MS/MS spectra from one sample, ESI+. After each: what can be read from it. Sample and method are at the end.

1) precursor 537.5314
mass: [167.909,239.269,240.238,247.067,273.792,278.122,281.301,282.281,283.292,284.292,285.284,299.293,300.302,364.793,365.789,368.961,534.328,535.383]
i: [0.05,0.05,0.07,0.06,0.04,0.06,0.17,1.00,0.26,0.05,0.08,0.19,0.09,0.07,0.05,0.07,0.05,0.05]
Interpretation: Composition C34H69N2O2+; not identified further. A better scan would help confirm this. RT = 10.4 min

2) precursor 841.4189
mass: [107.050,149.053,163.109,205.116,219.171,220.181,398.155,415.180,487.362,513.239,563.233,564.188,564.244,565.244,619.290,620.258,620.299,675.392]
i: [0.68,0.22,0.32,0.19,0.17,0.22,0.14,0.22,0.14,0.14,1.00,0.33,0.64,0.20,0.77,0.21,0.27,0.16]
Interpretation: Best ion formula, uncertain: C49H61O12+. A better scan would help confirm this. Some main peaks are unassigned, so the spectrum may be mixed. RT = 9.8 min

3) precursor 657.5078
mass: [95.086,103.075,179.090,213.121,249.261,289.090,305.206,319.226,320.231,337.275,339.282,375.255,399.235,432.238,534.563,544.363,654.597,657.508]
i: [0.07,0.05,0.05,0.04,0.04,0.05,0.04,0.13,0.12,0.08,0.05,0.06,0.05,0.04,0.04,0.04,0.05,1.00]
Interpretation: Best ion formula, uncertain: C41H69O6+. RT = 9.7 min

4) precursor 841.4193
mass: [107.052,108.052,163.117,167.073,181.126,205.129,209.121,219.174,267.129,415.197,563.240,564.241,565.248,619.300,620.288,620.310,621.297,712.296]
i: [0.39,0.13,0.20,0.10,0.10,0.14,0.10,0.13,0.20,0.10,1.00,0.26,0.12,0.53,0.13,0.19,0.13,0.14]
annotation: [null,null,null,null,null,null,null,"C15H23O+",null,"C20H31O9+","C36H35O6+",null,null,"C40H43O6+",null,null,null,null]
Interpretation: Tentatively CC(C)(C)c1cc(CCC(=O)OCC(COC(=O)CCc2ccc(O)cc2)(COC(=O)CCc2ccc(O)cc2)COC(=O)CCc2ccc(O)cc2)cc(C(C)(C)C)c1O (C49H60O12, [M+H]+). A better scan would help confirm this. Confidence 0.57. RT = 9.8 min.
Possible structures for C49H60O12 [M+H]+ (probability): CC(C)(C)c1cc(CCC(=O)OCC(COC(=O)CCc2ccc(O)cc2)(COC(=O)CCc2ccc(O)cc2)COC(=O)CCc2ccc(O)cc2)cc(C(C)(C)C)c1O 57%; something else 43%

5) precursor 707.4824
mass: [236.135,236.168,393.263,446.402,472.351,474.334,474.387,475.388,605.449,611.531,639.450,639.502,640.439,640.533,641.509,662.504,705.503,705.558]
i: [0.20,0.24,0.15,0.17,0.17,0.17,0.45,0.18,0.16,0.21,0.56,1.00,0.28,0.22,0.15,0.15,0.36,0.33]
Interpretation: Best ion formula, uncertain: C37H72O10P+. This ion alone may not settle the call. RT = 10.1 min

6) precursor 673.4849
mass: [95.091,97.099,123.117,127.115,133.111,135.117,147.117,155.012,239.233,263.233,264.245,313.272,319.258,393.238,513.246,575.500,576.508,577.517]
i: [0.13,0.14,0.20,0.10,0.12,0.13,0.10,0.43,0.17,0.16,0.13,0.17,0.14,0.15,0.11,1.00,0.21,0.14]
annotation: [null,null,"C9H15+",null,null,"C10H15+","C11H15+",null,null,null,null,"C19H37O3+",null,"C19H38O6P+",null,"C37H67O4+ (loss of H3PO4)",null,"C37H69O4+ (loss of HO4P)"]
Interpretation: Best ion formula, uncertain: C37H70O8P+. A better scan would help confirm this. Confidence 0.67. RT = 9.6 min

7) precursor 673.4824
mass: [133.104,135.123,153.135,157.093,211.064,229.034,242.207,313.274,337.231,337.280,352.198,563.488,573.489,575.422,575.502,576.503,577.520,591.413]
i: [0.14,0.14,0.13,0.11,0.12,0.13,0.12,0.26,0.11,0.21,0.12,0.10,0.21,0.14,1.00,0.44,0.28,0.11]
annotation: [null,null,null,null,null,null,null,"C19H37O3+",null,null,null,null,"C37H65O4+ (loss of H5O4P)","C35H60O4P+ (loss of C2H10O4)","C37H67O4+ (loss of H3PO4)",null,"C37H69O4+ (loss of HO4P)","C35H60O5P+ (loss of C2H10O3)"]
Interpretation: Likely formula C37H69O8P ([M+H]+, ion C37H70O8P+). Confidence 0.75. RT = 9.5 min

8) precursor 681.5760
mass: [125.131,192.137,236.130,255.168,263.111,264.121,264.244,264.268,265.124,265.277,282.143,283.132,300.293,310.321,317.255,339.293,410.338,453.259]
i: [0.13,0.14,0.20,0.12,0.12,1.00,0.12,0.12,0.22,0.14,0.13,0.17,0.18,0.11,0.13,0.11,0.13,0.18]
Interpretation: By mass alone: 125.131 C9H17+. RT = 9.5 min

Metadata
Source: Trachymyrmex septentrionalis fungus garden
Instrument: maXis
Method: C18 UHPLC, maXis Q-TOF ESI
Material: fungus garden
Extract: DCM:MeOH 2:1
Project: 20180213 NSF FGA metadata MassIVE
